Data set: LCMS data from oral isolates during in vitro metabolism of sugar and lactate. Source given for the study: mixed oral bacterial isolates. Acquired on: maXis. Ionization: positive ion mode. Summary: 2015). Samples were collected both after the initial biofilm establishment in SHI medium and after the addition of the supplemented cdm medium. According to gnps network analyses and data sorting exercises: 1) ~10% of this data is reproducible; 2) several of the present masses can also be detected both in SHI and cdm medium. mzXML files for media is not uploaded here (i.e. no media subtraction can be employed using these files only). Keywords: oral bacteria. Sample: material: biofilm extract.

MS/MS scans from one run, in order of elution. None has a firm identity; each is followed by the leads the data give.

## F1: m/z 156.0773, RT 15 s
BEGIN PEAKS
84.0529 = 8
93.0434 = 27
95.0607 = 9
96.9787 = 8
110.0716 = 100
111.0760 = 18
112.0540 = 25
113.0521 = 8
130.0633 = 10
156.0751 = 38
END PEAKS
[M+H]+ of C6H9N3O2; best candidate, uncertain: histidine, NC(Cc1c[nH]cn1)C(=O)O. This scan alone may not settle the call.
Peak formulas, by exact mass: m/z 156.0751 C6H10N3O2+ (precursor); m/z 110.0716 C5H8N3+ (loss of CH2O2); m/z 95.0607 C5H7N2+ (loss of CH3NO2); m/z 93.0434 C5H5N2+ (loss of CH5NO2)
Candidates for C6H9N3O2 [M+H]+, with the chance of each: 52% histidine, NC(Cc1c[nH]cn1)C(=O)O; 48% other

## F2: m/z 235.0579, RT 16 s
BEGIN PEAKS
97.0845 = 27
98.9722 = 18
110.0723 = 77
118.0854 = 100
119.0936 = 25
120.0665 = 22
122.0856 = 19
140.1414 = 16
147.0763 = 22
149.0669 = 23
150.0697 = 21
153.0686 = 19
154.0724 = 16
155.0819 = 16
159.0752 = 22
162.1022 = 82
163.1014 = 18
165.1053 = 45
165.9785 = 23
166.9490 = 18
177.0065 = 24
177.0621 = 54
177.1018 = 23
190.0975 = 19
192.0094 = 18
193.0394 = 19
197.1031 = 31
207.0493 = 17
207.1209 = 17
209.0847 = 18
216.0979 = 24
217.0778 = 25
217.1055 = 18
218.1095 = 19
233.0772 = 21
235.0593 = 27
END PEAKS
By mass alone: 118.0854 C5H12NO2+.

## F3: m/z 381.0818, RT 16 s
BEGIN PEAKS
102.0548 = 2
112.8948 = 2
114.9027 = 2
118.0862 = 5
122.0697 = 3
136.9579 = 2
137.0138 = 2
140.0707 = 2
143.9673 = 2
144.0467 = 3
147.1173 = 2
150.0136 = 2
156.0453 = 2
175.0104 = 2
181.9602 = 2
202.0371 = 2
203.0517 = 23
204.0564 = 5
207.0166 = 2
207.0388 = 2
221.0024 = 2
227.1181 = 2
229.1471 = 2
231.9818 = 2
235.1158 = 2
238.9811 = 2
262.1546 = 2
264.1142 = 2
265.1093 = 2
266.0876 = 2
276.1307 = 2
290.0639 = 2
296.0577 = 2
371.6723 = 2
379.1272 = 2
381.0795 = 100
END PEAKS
By mass alone: 118.0862 C5H12NO2+, 102.0548 C4H8NO2+.

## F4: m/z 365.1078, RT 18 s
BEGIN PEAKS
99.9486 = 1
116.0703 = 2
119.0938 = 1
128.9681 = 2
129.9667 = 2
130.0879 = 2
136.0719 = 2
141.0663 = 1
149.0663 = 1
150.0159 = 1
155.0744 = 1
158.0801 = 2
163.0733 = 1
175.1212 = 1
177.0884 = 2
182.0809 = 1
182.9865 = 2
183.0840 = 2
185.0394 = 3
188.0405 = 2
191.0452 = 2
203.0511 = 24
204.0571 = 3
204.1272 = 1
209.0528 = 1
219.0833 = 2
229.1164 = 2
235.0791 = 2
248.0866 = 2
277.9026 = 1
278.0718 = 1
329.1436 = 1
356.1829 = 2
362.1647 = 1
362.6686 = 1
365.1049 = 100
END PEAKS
Ion formula probably C12H22NaO11+. Class: Organooxygen compounds.
Peak formulas, by exact mass: m/z 365.1049 C12H22NaO11+ (precursor); m/z 203.0511 C6H12NaO6+; m/z 183.0840 C6H15O6+; m/z 177.0884 C9H14NaO2+

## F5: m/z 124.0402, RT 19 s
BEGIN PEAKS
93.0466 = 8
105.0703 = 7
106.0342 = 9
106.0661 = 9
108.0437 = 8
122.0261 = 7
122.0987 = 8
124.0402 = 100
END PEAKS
Ion formula probably C6H6NO2+. This scan alone may not settle the call.

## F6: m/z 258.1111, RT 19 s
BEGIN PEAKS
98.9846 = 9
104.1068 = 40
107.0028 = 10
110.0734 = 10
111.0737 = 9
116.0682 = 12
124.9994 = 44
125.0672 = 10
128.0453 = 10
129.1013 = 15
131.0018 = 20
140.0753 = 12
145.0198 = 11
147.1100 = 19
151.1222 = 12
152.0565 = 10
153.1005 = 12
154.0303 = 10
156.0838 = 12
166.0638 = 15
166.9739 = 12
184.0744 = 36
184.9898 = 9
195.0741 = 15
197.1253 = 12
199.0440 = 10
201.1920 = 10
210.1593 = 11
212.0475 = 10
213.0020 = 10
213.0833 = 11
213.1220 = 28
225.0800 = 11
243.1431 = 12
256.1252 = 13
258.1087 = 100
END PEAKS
Ion formula probably C8H21NO6P+.

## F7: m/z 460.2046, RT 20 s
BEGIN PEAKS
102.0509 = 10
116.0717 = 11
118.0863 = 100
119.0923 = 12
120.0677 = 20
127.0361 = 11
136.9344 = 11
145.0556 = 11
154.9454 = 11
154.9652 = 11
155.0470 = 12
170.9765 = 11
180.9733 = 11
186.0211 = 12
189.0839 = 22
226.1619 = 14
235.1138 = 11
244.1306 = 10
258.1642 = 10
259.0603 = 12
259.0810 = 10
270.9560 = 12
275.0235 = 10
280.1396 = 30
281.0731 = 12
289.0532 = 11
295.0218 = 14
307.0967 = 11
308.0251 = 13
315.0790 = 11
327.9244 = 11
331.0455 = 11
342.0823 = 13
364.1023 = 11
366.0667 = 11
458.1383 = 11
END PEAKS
Precursor loses C6H12O6 to 280.1396. By mass alone: 118.0863 C5H12NO2+, 116.0717 C5H10NO2+.

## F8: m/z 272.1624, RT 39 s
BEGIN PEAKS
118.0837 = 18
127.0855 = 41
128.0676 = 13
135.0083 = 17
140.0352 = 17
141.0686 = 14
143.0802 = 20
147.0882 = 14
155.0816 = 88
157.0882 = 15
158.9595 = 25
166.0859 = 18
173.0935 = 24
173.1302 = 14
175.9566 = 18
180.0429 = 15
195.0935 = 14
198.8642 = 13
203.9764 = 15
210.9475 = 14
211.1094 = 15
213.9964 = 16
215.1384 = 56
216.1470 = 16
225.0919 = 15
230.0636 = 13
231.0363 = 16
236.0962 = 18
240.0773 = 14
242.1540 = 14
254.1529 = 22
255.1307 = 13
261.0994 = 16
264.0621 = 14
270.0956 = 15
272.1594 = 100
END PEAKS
[M+H]+ of C12H21N3O4; a weak lead is Gly-Pro-Val, CC(C)C(NC(=O)C1CCCN1C(=O)CN)C(=O)O or something close to it. This scan alone may not settle the call.
Peak formulas, by exact mass: m/z 272.1594 C12H22N3O4+ (precursor); m/z 255.1307 C12H19N2O4+ (loss of NH3); m/z 215.1384 C10H19N2O3+ (loss of C2H3NO); m/z 211.1094 C10H15N2O3+ (loss of C2H7NO); m/z 173.0935 C7H13N2O3+ (loss of C5H9NO); m/z 166.0859 C9H12NO2+; m/z 155.0816 C7H11N2O2+; m/z 143.0802 C6H11N2O2+; m/z 141.0686 C11H9+; m/z 140.0352 C6H6NO3+; m/z 127.0855 C6H11N2O+
Candidates for C12H21N3O4 [M+H]+, with the chance of each: 53% Gly-Pro-Val, CC(C)C(NC(=O)C1CCCN1C(=O)CN)C(=O)O; 47% other
